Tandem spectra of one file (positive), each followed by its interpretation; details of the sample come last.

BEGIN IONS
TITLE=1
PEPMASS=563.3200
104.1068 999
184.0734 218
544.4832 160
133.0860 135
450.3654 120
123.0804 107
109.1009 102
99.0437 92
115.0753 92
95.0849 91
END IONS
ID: Low-mass fragments fit 133.0860 C6H13O3+, 123.0804 C8H11O+, 115.0753 C6H11O2+, 109.1009 C8H13+, 104.1068 C5H14NO+, 95.0849 C7H11+. Eluted at 10.7 min.

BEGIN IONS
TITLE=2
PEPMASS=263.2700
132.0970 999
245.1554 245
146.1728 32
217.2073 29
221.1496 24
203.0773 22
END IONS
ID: Tentative composition C14H35N2O2+. A better scan would help confirm this. Much of the strong signal is not assigned to this ion. Eluted at 10.7 min.

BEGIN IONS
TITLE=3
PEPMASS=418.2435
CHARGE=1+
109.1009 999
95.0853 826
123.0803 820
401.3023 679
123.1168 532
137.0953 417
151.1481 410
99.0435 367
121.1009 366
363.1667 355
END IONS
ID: Low-mass fragments fit 151.1481 C11H19+, 123.1168 C9H15+, 123.0803 C8H11O+, 121.1009 C9H13+, 109.1009 C8H13+, 95.0853 C7H11+. Ranked ion formulas (unconfirmed): C20H36NO8+, score 0.43. Eluted at 10.8 min.

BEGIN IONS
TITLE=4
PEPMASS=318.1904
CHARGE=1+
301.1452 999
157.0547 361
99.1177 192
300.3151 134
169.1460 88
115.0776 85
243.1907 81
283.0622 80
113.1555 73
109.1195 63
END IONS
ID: The ion is C15H28NO6+. A better scan would help confirm this. Much of the strong signal is not assigned to this ion. Eluted at 10.7 min.

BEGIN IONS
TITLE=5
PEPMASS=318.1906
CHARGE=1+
99.0438 999 C5H7O2+
97.0644 452 C6H9O+
115.0751 324 C6H11O2+
157.0858 280 C8H13O3+ (C7H15NO3 lost)
101.0594 127 C5H9O2+
113.0596 93 C6H9O2+
123.0800 76 C8H11O+ (C7H17NO5 lost)
95.0854 72 C7H11+
109.0643 57 C7H9O+
111.0441 51 C6H7O2+
END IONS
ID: C15H28NO6+; most likely C15H24O6 as [M+NH4]+. No structure assigned. Confidence 0.88. Eluted at 10.9 min.
Chance of each structure for C15H24O6 [M+NH4]+: CC=COC1C(C2COC(C)(C)O2)OC2OC(C)(C)OC21, p=11%; other, p=89%

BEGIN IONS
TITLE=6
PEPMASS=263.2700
132.1382 999 C7H18NO+ (C7H17NO lost)
104.9921 125
245.1529 63
245.2258 55
245.1162 36
123.0803 35
245.1892 32
203.1063 27
217.1588 26
95.0853 24
END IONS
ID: Tentative composition C14H35N2O2+. Confidence 0.74. Eluted at 10.7 min.

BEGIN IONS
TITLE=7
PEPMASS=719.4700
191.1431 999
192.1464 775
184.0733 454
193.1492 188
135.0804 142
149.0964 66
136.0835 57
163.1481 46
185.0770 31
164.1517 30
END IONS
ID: Low-mass fragments fit 149.0964 C10H13O+, 135.0804 C9H11O+. Eluted at 10.9 min.

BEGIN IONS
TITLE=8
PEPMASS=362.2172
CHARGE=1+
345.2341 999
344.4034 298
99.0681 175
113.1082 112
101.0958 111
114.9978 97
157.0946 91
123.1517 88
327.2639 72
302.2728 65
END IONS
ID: The ion is C17H32NO7+. A better scan would help confirm this. Eluted at 10.8 min.

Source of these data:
MS platform: LTQ Velos ETD
Study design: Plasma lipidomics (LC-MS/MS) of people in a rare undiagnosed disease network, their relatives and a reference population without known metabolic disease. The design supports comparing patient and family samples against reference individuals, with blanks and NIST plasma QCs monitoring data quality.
Sample metadata: method: LC-MS/MS lipidomics positive mode; run type: pooled QC
Study: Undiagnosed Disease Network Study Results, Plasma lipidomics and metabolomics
